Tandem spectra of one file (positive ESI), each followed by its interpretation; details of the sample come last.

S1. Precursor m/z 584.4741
57.070, int 314 "C4H9+"
69.070, int 28
71.086, int 356 "C5H11+"
73.065, int 58 "C4H9O+"
83.086, int 29
85.101, int 237 "C6H13+"
87.044, int 47 "C4H7O2+"
89.060, int 999 "C4H9O2+"
90.063, int 38
97.101, int 28
99.117, int 36
113.133, int 25
117.091, int 49 "C6H13O2+"
133.086, int 585 "C6H13O3+"
134.089, int 30
177.112, int 177 "C8H17O4+"
197.226, int 26
221.138, int 31
285.279, int 27
329.305, int 25
371.228, int 68 "C16H35O9+"
567.447, int 31
Best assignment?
[M+NH4]+ of C30H62O9; a weak lead is CCCCCCCCCCCCCCOCCOCCOCCOCCOCCOCCOCCOCCO or something close to it. Class: Organooxygen compounds. Estimated probability 0.51. RT = 4.9 min.
Possible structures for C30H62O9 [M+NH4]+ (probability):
  0.51 CCCCCCCCCCCCCCOCCOCCOCCOCCOCCOCCOCCOCCO
  0.49 something else

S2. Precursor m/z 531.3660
57.070, int 371 "C4H9+"
59.050, int 540 "C3H7O+"
59.061, int 176
69.070, int 169 "C5H9+"
71.086, int 243 "C5H11+"
81.070, int 300 "C6H9+"
83.086, int 178 "C6H11+"
89.060, int 416
93.070, int 175 "C7H9+"
95.085, int 413 "C7H11+"
97.065, int 244 "C6H9O+"
97.101, int 219 "C7H13+"
101.060, int 172 "C5H9O2+"
107.086, int 170 "C8H11+"
109.101, int 295 "C8H13+"
125.096, int 174 "C8H13O+"
133.086, int 272
233.116, int 706
273.023, int 195
319.224, int 198
321.240, int 296
531.370, int 999 "C27H56KO7+ precursor"
What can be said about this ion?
Best ion formula, uncertain: C27H56KO7+. This ion alone may not settle the call. Estimated probability 0.84. RT = 4.9 min

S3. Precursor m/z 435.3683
57.070, int 476 "C4H9+"
69.070, int 84 "C5H9+"
71.086, int 523 "C5H11+"
73.065, int 36
81.070, int 55 "C6H9+"
83.086, int 62 "C6H11+"
85.101, int 295 "C6H13+"
87.044, int 242 "C4H7O2+"
89.060, int 999
90.063, int 42
93.070, int 48 "C7H9+"
95.086, int 67 "C7H11+"
97.101, int 61 "C7H13+"
109.101, int 37
111.117, int 46 "C8H15+"
131.070, int 51 "C6H11O3+"
133.086, int 536
151.097, int 67 "C6H15O4+"
177.112, int 87
195.123, int 63 "C8H19O5+"
239.149, int 113 "C10H23O6+"
391.342, int 36
Annotation?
Best ion formula, uncertain: C24H51O6+. Estimated probability 0.55. RT = 5.0 min.
Possible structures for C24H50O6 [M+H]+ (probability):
  0.43 CCCCCCCCCCCCCCOCCOCCOCCOCCOCCO
  0.57 something else

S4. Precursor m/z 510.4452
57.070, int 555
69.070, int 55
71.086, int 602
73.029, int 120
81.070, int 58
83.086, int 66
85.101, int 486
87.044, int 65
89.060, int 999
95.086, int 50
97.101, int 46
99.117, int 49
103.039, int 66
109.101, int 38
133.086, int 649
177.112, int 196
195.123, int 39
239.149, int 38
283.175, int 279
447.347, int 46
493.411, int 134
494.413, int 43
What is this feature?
Low-mass fragments fit 103.039 C4H7O3+, 89.060 C4H9O2+, 87.044 C4H7O2+, 85.101 C6H13+, 83.086 C6H11+, 81.070 C6H9+, 73.029 C3H5O2+, 71.086 C5H11+, 69.070 C5H9+, 57.070 C4H9+. Often a marker: 89.060 (polyethylene glycol unit); isomers are possible. RT = 5.0 min

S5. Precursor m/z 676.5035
57.070, int 330 "C4H9+"
71.086, int 280 "C5H11+"
81.070, int 40 "C6H9+"
83.086, int 46 "C6H11+"
85.101, int 182 "C6H13+"
87.044, int 161 "C4H7O2+"
89.060, int 999
90.063, int 45
95.086, int 39
107.086, int 36
121.065, int 174 "C8H9O+"
131.071, int 65 "C6H11O3+"
133.086, int 631
135.081, int 47 "C9H11O+"
147.081, int 68 "C10H11O+"
149.096, int 42 "C10H13O+"
165.091, int 114 "C10H13O2+"
177.112, int 143
209.117, int 34
289.252, int 117 "C20H33O+"
333.278, int 178 "C22H37O2+"
447.347, int 49
Which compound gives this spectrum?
[M+NH4]+ of C36H66O10; a weak lead is CCCCCCCCCCCCc1ccc(OCCOCCOCCOCCOCCOCCOCCOCCOCCO)cc1 or something close to it. Class: Phenol ethers. Estimated probability 0.53. RT = 5.0 min.
Possible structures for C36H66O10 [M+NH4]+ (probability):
  0.31 CCCCCCCCCCCCc1ccc(OCCOCCOCCOCCOCCOCCOCCOCCOCCO)cc1
  0.69 something else

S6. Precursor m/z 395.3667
57.070, int 488 "C4H9+"
67.055, int 206 "C5H7+"
69.070, int 357 "C5H9+"
71.086, int 515 "C5H11+"
81.070, int 999 "C6H9+"
83.086, int 267 "C6H11+"
85.101, int 359 "C6H13+"
89.060, int 270
93.070, int 228 "C7H9+"
95.086, int 569 "C7H11+"
97.101, int 251 "C7H13+"
105.070, int 270 "C8H9+"
107.086, int 322 "C8H11+"
109.101, int 349 "C8H13+"
111.117, int 210 "C8H15+"
131.086, int 252 "C10H11+"
133.101, int 618 "C10H13+"
145.101, int 926 "C11H13+"
147.117, int 590 "C11H15+"
159.117, int 762 "C12H15+"
173.133, int 271 "C13H17+"
395.367, int 997 "C29H47+ precursor"
What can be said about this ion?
Ion C29H47+, likely [M+H-2H2O]+ of C29H50O2; structure open. Class: Steroids and steroid derivatives. Estimated probability 0.86. RT = 5.0 min

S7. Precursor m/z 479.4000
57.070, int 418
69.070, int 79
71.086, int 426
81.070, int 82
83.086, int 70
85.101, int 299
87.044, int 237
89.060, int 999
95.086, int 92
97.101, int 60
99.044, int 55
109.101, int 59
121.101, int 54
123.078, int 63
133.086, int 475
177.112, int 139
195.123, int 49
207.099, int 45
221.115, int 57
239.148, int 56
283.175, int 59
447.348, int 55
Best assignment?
Low-mass fragments fit 109.101 C8H13+, 97.101 C7H13+, 95.086 C7H11+, 89.060 C4H9O2+, 87.044 C4H7O2+, 85.101 C6H13+, 83.086 C6H11+, 81.070 C6H9+, 71.086 C5H11+, 69.070 C5H9+, 57.070 C4H9+. Often a marker: 89.060 (polyethylene glycol unit); isomers are possible. RT = 5.0 min

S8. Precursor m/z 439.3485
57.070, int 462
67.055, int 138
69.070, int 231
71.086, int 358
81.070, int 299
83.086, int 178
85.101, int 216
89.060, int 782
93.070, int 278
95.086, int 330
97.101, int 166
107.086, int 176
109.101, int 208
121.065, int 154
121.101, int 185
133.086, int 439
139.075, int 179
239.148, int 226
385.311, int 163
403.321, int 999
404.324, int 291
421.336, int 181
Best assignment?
Low-mass fragments fit 109.101 C8H13+, 107.086 C8H11+, 97.101 C7H13+, 95.086 C7H11+, 93.070 C7H9+, 89.060 C4H9O2+, 85.101 C6H13+, 83.086 C6H11+, 81.070 C6H9+, 71.086 C5H11+, 69.070 C5H9+, 67.055 C5H7+, 57.070 C4H9+. Often a marker: 89.060 (polyethylene glycol unit); isomers are possible. RT = 5.0 min

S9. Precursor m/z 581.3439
55.055, int 163 "C4H7+"
57.070, int 380 "C4H9+"
59.050, int 307 "C3H7O+"
67.055, int 175 "C5H7+"
69.070, int 128 "C5H9+"
71.086, int 315 "C5H11+"
81.070, int 220 "C6H9+"
83.086, int 288 "C6H11+"
85.101, int 211 "C6H13+"
89.060, int 125 "C4H9O2+"
95.086, int 275 "C7H11+"
97.101, int 578 "C7H13+"
107.086, int 165 "C8H11+"
109.101, int 211 "C8H13+"
125.096, int 642 "C8H13O+"
153.091, int 300 "C9H13O2+"
155.010, int 287 "C3H8O5P+"
171.102, int 139 "C9H15O3+"
189.112, int 497 "C9H17O4+"
227.128, int 600 "C12H19O4+"
483.368, int 999 "C28H51O6+"
484.372, int 300
Best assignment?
Likely the lipid PA 25:1;O2 (C28H53O10P, [M+H]+). Estimated probability 0.85. RT = 5.0 min

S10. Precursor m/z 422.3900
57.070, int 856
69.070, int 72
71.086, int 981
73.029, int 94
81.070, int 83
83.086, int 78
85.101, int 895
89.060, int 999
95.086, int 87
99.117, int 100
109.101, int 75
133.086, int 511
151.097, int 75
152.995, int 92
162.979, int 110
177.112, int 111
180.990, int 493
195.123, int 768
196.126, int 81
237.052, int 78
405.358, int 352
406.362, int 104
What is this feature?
Low-mass fragments fit 109.101 C8H13+, 99.117 C7H15+, 95.086 C7H11+, 89.060 C4H9O2+, 85.101 C6H13+, 83.086 C6H11+, 81.070 C6H9+, 73.029 C3H5O2+, 71.086 C5H11+, 69.070 C5H9+, 57.070 C4H9+. Often a marker: 89.060 (polyethylene glycol unit); isomers are possible. RT = 5.0 min

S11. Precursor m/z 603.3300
57.070, int 353 "C4H9+"
59.050, int 101 "C3H7O+"
69.070, int 250 "C5H9+"
71.086, int 375 "C5H11+"
81.070, int 328 "C6H9+"
83.086, int 218 "C6H11+"
85.101, int 266 "C6H13+"
87.044, int 345 "C4H7O2+"
89.060, int 420 "C4H9O2+"
95.086, int 357 "C7H11+"
97.101, int 331 "C7H13+"
103.039, int 290 "C4H7O3+"
107.086, int 243 "C8H11+"
109.101, int 254 "C8H13+"
120.966, int 362
125.096, int 409 "C8H13O+"
133.086, int 235 "C6H13O3+"
189.113, int 217 "C9H17O4+"
227.128, int 270 "C12H19O4+"
483.370, int 202
505.350, int 999 "C28H50NaO6+"
506.351, int 253
Best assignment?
Likely the lipid PA 25:1;O2 (C28H53O10P, [M+Na]+). This ion alone may not settle the call. Estimated probability 0.74. RT = 5.0 min

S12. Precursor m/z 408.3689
57.070, int 337 "C4H9+"
69.070, int 21
71.086, int 342 "C5H11+"
73.065, int 22
83.086, int 22
85.101, int 245 "C6H13+"
89.060, int 999
90.063, int 42
97.101, int 24
99.117, int 25
107.070, int 67 "C4H11O3+"
133.086, int 467
134.089, int 28
151.097, int 70 "C6H15O4+"
177.112, int 91
195.123, int 580 "C8H19O5+"
196.126, int 46
391.342, int 268 "C22H47O5+"
392.345, int 74
Annotation?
[M+NH4]+ of C22H46O5; a weak lead is 2-[2-[2-(2-tetradecoxyethoxy)ethoxy]ethoxy]ethanol, CCCCCCCCCCCCCCOCCOCCOCCOCCO or something close to it. Class: Organooxygen compounds. Estimated probability 0.69. RT = 5.0 min.
Possible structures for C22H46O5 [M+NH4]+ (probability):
  0.69 2-[2-[2-(2-tetradecoxyethoxy)ethoxy]ethoxy]ethanol, CCCCCCCCCCCCCCOCCOCCOCCOCCO
  0.31 something else

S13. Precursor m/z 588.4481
57.070, int 330 "C4H9+"
71.086, int 277 "C5H11+"
85.101, int 199 "C6H13+"
87.044, int 110 "C4H7O2+"
89.060, int 999
93.070, int 41 "C7H9+"
121.065, int 317 "C8H9O+"
131.070, int 40
133.086, int 622
147.081, int 105 "C10H11O+"
149.096, int 43 "C10H13O+"
163.111, int 44 "C11H15O+"
165.091, int 254 "C10H13O2+"
177.112, int 137
209.117, int 105 "C12H17O3+"
289.252, int 142 "C20H33O+"
317.173, int 39
333.279, int 189
334.282, int 47
403.233, int 140 "C20H35O8+"
447.347, int 46
571.422, int 66 "C32H59O8+"
What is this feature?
[M+NH4]+ of C32H58O8; a weak lead is CCCCCCCCCCCCc1ccc(OCCOCCOCCOCCOCCOCCOCCO)cc1 or something close to it. Estimated probability 0.52. RT = 5.0 min.
Possible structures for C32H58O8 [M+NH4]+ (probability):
  0.09 CCCCCCCCCCCCc1ccc(OCCOCCOCCOCCOCCOCCOCCO)cc1
  0.03 CCCCCCCCCCC(C)c1ccc(OCCOCCOCCOCCOCCOCCOCCO)cc1 (in silico)
  0.88 something else

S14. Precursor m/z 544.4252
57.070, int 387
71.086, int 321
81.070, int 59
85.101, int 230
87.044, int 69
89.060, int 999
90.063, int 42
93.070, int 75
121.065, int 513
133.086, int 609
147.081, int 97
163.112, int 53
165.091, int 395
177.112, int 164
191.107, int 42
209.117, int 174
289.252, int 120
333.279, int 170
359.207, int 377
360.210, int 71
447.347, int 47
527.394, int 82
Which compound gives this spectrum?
Low-mass fragments fit 93.070 C7H9+, 89.060 C4H9O2+, 87.044 C4H7O2+, 85.101 C6H13+, 81.070 C6H9+, 71.086 C5H11+, 57.070 C4H9+. Often a marker: 89.060 (polyethylene glycol unit); isomers are possible. RT = 5.0 min

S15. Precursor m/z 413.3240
57.070, int 134 "C4H9+"
67.055, int 19 "C5H7+"
69.070, int 26 "C5H9+"
71.086, int 118 "C5H11+"
81.070, int 39 "C6H9+"
83.086, int 26 "C6H11+"
85.101, int 80 "C6H13+"
89.060, int 61
93.070, int 26 "C7H9+"
95.086, int 39 "C7H11+"
97.101, int 20 "C7H13+"
99.081, int 23 "C6H11O+"
107.085, int 26 "C8H11+"
109.101, int 37 "C8H13+"
121.065, int 150 "C8H9O+"
121.101, int 22
123.117, int 23 "C9H15+"
133.086, int 30
165.091, int 110
227.128, int 182
228.131, int 30
413.325, int 999 "C22H46NaO5+ precursor"
Identity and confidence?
Best ion formula, uncertain: C22H46NaO5+. This ion alone may not settle the call. Estimated probability 0.85. RT = 5.0 min

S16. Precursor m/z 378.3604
57.070, int 886 "C4H9+"
69.070, int 52 "C5H9+"
71.086, int 999 "C5H11+"
72.089, int 38
73.029, int 140 "C3H5O2+"
81.070, int 49 "C6H9+"
83.086, int 46 "C6H11+"
85.101, int 770 "C6H13+"
86.105, int 54
87.044, int 43 "C4H7O2+"
89.060, int 841
95.086, int 43 "C7H11+"
99.117, int 55 "C7H15+"
107.071, int 73 "C4H11O3+"
113.132, int 36
133.086, int 240
151.097, int 990 "C6H15O4+"
152.100, int 71
195.123, int 78
337.104, int 104
361.333, int 96 "C21H45O4+"
362.336, int 38
What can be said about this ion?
[M+NH4]+ of C21H44O4; a weak lead is 2-[2-(2-pentadecoxyethoxy)ethoxy]ethanol, CCCCCCCCCCCCCCCOCCOCCOCCO or something close to it. This scan alone may not settle the call. Estimated probability 0.51. RT = 5.0 min.
Possible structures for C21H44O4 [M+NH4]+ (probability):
  0.51 2-[2-(2-pentadecoxyethoxy)ethoxy]ethanol, CCCCCCCCCCCCCCCOCCOCCOCCO
  0.49 something else

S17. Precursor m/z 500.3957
57.070, int 542 "C4H9+"
71.086, int 420 "C5H11+"
81.070, int 66 "C6H9+"
85.101, int 318 "C6H13+"
89.060, int 976
93.070, int 96 "C7H9+"
95.049, int 63 "C6H7O+"
95.086, int 58 "C7H11+"
121.065, int 782 "C8H9O+"
122.068, int 58
133.086, int 646
147.081, int 86 "C10H11O+"
165.091, int 494 "C10H13O2+"
177.113, int 107
209.117, int 230 "C12H17O3+"
227.128, int 54 "C12H19O4+"
289.252, int 122
315.180, int 999 "C16H27O6+"
316.183, int 192
333.279, int 110
447.348, int 72 "C28H47O4+"
483.370, int 140 "C28H51O6+"
What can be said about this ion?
[M+NH4]+ of C28H50O6; a weak lead is CCCCCCCCCCCCc1ccc(OCCOCCOCCOCCOCCO)cc1 or something close to it. Class: Benzene and substituted derivatives. Estimated probability 0.51. RT = 5.0 min.
Possible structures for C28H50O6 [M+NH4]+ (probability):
  0.17 CCCCCCCCCCCCc1ccc(OCCOCCOCCOCCOCCO)cc1
  0.05 CCCCCCCCCC(C)(C)c1ccc(OCCOCCOCCOCCOCCO)cc1 (in silico)
  0.78 something else

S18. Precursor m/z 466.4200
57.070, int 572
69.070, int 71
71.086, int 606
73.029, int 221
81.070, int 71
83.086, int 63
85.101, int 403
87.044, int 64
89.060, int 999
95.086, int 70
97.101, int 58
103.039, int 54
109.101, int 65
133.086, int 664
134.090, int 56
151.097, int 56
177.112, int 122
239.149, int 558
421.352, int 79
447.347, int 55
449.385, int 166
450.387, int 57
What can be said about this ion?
Low-mass fragments fit 109.101 C8H13+, 103.039 C4H7O3+, 97.101 C7H13+, 95.086 C7H11+, 89.060 C4H9O2+, 87.044 C4H7O2+, 85.101 C6H13+, 83.086 C6H11+, 81.070 C6H9+, 73.029 C3H5O2+, 71.086 C5H11+, 69.070 C5H9+, 57.070 C4H9+. Often a marker: 89.060 (polyethylene glycol unit); isomers are possible. RT = 5.0 min

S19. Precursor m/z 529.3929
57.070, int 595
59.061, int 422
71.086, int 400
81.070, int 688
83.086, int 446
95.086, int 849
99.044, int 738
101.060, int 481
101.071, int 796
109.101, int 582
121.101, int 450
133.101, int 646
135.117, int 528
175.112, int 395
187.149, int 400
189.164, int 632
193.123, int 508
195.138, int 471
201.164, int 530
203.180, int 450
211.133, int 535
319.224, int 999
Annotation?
Low-mass fragments fit 135.117 C10H15+, 133.101 C10H13+, 109.101 C8H13+, 101.071 C4H9N2O+, 95.086 C7H11+, 83.086 C6H11+, 81.070 C6H9+, 71.086 C5H11+, 59.061 C2H7N2+, 57.070 C4H9+. RT = 5.1 min

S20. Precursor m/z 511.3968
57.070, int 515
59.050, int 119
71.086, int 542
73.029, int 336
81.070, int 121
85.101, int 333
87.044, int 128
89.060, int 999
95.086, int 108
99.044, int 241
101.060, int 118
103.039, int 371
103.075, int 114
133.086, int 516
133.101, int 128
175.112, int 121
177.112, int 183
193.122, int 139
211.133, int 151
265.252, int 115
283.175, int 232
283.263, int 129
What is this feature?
Low-mass fragments fit 133.101 C10H13+, 103.039 C4H7O3+, 95.086 C7H11+, 89.060 C4H9O2+, 87.044 C4H7O2+, 85.101 C6H13+, 81.070 C6H9+, 73.029 C3H5O2+, 71.086 C5H11+, 59.050 C3H7O+, 57.070 C4H9+. Often a marker: 89.060 (polyethylene glycol unit); isomers are possible. Tentative formulas, best first: C30H55O6+ 0.48. RT = 5.1 min

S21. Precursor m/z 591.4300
57.070, int 94 "C4H9+"
59.050, int 47 "C3H7O+"
67.055, int 48 "C5H7+"
71.086, int 84 "C5H11+"
81.070, int 214 "C6H9+"
83.086, int 55 "C6H11+"
85.101, int 56 "C6H13+"
89.060, int 104
93.070, int 52 "C7H9+"
95.086, int 105 "C7H11+"
97.101, int 53 "C7H13+"
107.086, int 65 "C8H11+"
109.101, int 77 "C8H13+"
121.101, int 45
133.086, int 49
135.117, int 54 "C10H15+"
183.138, int 56 "C11H19O2+"
277.215, int 61 "C18H29O2+"
411.363, int 999 "C29H47O+"
412.366, int 318
429.377, int 60
591.427, int 62 "C35H59O7+ precursor"
What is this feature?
Ion C35H59O7+, likely [M+H]+ of C35H58O7; structure open. Estimated probability 0.74. RT = 5.1 min.
Possible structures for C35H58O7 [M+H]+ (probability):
  0.26 CCC(CCC(C)C1CCC2C3C(=O)C=C4CC(OC5OC(CO)C(O)C(O)C5O)CCC4(C)C3CCC12C)C(C)C
  0.74 something else

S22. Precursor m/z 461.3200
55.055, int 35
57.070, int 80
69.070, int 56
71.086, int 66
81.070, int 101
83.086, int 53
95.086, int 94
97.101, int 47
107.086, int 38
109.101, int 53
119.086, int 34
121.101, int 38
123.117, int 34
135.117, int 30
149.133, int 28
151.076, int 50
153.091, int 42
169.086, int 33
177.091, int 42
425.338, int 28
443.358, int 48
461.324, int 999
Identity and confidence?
Low-mass fragments fit 149.133 C11H17+, 135.117 C10H15+, 123.117 C9H15+, 119.086 C9H11+, 109.101 C8H13+, 107.086 C8H11+, 97.101 C7H13+, 95.086 C7H11+, 83.086 C6H11+, 81.070 C6H9+, 71.086 C5H11+, 69.070 C5H9+, 57.070 C4H9+, 55.055 C4H7+. RT = 5.1 min

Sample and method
Species: Homo sapiens
Instrument: Q Exactive
Extract: ethanol-water (9:1)
Method: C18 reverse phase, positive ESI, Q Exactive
Time: day 7
Material: arm skin swab
Repository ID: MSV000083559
